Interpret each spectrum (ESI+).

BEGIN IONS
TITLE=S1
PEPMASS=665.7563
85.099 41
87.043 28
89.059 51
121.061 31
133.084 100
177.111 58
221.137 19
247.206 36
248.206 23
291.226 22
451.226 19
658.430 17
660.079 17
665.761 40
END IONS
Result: Low-mass fragments fit 89.059 C4H9O2+, 87.043 C4H7O2+. Retention 366 s.

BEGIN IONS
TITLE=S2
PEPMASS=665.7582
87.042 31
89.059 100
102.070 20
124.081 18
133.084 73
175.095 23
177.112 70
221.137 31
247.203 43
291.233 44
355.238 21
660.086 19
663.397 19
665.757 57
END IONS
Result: Low-mass fragments fit 89.059 C4H9O2+. Retention 365 s.

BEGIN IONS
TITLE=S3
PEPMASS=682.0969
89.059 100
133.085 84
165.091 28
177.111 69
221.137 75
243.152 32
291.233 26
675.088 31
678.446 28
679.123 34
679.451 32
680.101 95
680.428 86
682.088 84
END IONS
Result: No confident match or formula. Retention 366 s.

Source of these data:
Source: Homo sapiens
Acquired on: maXis impact HD
Run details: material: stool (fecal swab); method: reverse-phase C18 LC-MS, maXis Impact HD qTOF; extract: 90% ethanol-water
Title: American Gut Phase 1 - Metabolomics
